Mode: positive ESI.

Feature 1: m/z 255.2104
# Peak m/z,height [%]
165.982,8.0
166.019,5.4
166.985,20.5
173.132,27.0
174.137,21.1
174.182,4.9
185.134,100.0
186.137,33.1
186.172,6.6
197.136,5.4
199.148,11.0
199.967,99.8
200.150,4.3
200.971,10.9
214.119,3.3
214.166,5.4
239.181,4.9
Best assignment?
Tentative composition C19H27+. Possibly formed in the source. Much of the strong signal is not assigned to this ion. RT = 7.2 min

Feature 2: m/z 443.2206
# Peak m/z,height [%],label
169.085,7.7,C9H13O3+
184.042,18.3,C8H10NO2S+
191.104,7.6,
198.060,10.4,
208.131,7.5,
210.057,81.3,C10H12NO2S+
228.069,40.5,C10H14NO3S+
236.121,7.5,
243.097,8.1,C10H15N2O5+
254.178,7.1,
272.058,100.0,C11H14NO5S+
273.052,12.8,
293.176,9.9,C14H29O4S+
294.277,7.4,
297.098,7.1,
307.118,7.5,C16H19O6+
310.106,7.7,
350.332,7.3,
364.285,7.3,
375.177,14.8,
382.204,24.6,C20H32NO4S+
441.249,12.7,
Annotation?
Tentative composition C21H35N2O6S+. RT = 7.2 min

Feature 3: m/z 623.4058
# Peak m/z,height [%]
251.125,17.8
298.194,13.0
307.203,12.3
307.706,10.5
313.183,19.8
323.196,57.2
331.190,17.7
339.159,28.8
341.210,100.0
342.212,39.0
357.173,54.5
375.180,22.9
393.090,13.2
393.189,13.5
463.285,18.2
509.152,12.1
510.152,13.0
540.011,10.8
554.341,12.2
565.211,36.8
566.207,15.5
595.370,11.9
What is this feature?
Composition C40H56NaO4+; not identified further. A better scan would help confirm this. RT = 7.2 min

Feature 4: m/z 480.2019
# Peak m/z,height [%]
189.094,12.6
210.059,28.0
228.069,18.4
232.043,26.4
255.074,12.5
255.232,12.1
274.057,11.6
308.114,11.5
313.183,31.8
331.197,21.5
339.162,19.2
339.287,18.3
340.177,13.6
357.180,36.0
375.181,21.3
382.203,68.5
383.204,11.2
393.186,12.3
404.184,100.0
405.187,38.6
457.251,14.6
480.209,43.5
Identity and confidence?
Candidate ion formulas, none certain: C22H35NNaO7S+, score 0.11. RT = 7.2 min

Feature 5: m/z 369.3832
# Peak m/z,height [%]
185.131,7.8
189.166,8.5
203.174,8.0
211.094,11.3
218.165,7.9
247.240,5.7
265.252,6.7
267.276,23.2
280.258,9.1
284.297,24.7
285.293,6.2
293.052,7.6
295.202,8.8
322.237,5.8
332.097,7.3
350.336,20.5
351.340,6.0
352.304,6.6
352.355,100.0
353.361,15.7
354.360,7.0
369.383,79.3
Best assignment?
Ion C23H49N2O+, likely [M+H]+ of C23H48N2O; structure open. RT = 7.3 min

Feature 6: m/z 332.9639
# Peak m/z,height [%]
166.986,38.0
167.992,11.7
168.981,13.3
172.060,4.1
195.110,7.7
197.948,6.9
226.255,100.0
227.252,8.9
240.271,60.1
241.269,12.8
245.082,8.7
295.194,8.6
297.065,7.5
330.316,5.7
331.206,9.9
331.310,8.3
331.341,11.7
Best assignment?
Reads as inorganic or metal-containing ion. A better scan would help confirm this. RT = 7.3 min

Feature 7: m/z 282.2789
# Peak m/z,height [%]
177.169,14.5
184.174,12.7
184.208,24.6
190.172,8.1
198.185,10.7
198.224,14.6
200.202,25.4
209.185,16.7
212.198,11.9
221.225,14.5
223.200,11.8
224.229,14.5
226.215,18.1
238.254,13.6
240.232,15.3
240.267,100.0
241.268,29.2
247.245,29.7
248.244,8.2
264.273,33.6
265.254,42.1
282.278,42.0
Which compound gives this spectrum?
Composition C18H36NO+; not identified further. RT = 8.0 min

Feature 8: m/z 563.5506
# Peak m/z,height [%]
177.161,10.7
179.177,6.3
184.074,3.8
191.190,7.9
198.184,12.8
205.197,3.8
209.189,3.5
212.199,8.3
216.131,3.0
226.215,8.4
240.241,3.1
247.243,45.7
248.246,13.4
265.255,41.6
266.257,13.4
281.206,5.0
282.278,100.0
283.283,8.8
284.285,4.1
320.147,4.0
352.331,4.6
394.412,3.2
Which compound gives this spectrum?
Tentative composition C36H71N2O2+. A better scan would help confirm this. RT = 8.0 min

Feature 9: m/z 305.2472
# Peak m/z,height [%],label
167.999,6.4,
177.161,18.7,
184.132,9.9,
185.133,6.6,
189.162,11.6,
190.168,9.7,
193.119,7.3,
203.083,7.6,
203.179,29.8,C15H23+
205.122,9.2,C13H17O2+
206.997,6.2,
212.233,9.2,
215.187,7.7,
217.157,10.8,
221.150,10.8,
259.243,100.0,C19H31+
260.245,10.3,
261.247,9.4,
266.128,10.7,
270.232,9.2,
272.114,12.2,
305.245,11.3,precursor
What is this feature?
Ion C20H33O2+, likely [M+H]+ of C20H32O2; structure open. RT = 8.1 min.
Chance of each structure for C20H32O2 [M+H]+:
  8(14)-Abietenic acid, CC(C)C1C=C2CCC3C(C)(C(=O)O)CCCC3(C)C2CC1 (0.14)
  8-Abietenic acid, CC(C)C1CCC2=C(CCC3C(C)(C(=O)O)CCCC23C)C1 (0.08)
  Dihydroisopimaric acid, CCC1(C)CCC2C(=CCC3C(C)(C(=O)O)CCCC23C)C1 (0.03)
  other (0.75)

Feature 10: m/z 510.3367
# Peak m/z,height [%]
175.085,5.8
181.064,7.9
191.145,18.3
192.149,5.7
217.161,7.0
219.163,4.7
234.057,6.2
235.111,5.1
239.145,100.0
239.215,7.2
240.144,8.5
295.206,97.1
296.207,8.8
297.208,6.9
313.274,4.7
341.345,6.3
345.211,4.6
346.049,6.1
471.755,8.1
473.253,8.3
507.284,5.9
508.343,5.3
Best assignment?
Tentative composition C35H44NO2+. A better scan would help confirm this. RT = 8.1 min

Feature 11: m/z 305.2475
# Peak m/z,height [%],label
175.149,4.8,
177.164,9.6,C13H21+
185.133,5.9,
189.164,22.0,C14H21+
190.166,3.3,
203.181,16.8,
204.185,6.4,
217.198,4.5,
259.242,100.0,C19H31+
260.246,19.5,
269.230,9.4,
Best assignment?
Ion C20H33O2+, likely [M+H]+ of C20H32O2; structure open. A better scan would help confirm this. RT = 8.2 min.
Chance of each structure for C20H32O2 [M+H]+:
  8(14)-Abietenic acid, CC(C)C1C=C2CCC3C(C)(C(=O)O)CCCC3(C)C2CC1 (0.16)
  CCC1(C)C=C2CCC3C(C)(C(=O)O)CCCC3(C)C2CC1 (0.04)
  8-Abietenic acid, CC(C)C1CCC2=C(CCC3C(C)(C(=O)O)CCCC23C)C1 (0.04)
  other (0.76)

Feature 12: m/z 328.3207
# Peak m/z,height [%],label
173.098,4.8,
187.155,3.8,
205.104,6.8,
207.076,6.2,
218.109,4.6,
249.124,4.1,
251.145,13.9,
258.113,4.0,
270.280,5.5,
310.310,100.0,C20H40NO+
311.080,10.5,
311.294,33.4,C20H39O2+
312.295,12.5,
312.316,16.0,
313.167,4.8,
314.813,3.5,
324.018,4.4,
326.205,5.4,
328.325,3.4,
What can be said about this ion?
[M+H]+ of C20H41NO2; a weak lead is NAE 18:0, CCCCCCCCCCCCCCCCCC(=O)NCCO or something close to it. RT = 8.2 min.
Chance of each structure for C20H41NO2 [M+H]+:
  NAE 18:0, CCCCCCCCCCCCCCCCCC(=O)NCCO (0.34)
  N,N-Dimethylsphingosine, CCCCCCCCCCCCCC=CC(O)C(CO)N(C)C (0.04)
  other (0.62)

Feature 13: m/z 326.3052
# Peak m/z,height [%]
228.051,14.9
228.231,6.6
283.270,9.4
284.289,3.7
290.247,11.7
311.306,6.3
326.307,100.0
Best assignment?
Tentative composition C20H40NO2+. RT = 8.5 min

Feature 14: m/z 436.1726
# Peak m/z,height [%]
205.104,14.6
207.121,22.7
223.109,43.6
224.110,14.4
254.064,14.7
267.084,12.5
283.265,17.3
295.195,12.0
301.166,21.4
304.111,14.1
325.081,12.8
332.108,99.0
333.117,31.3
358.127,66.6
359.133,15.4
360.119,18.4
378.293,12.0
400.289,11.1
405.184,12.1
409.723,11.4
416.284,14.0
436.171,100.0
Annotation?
Candidate ion formulas, none certain: C21H30N3O3S2+, score 0.11. Neutral losses: C6H6 to 358.127. RT = 8.5 min

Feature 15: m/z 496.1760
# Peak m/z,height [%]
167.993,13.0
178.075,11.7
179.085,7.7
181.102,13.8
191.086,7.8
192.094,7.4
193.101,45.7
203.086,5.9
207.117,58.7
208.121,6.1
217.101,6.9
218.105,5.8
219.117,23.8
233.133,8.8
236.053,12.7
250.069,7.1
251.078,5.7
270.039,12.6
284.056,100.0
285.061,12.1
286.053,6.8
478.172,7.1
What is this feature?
Candidate ion formulas, none certain: C25H31NNaO6S+, score 0.15. RT = 8.6 min

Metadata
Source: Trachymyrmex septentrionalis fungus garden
Acquired on: maXis
Method: C18 reversed phase, ESI, maXis Q-TOF
Material: fungus garden
Extract: dichloromethane/methanol
Study: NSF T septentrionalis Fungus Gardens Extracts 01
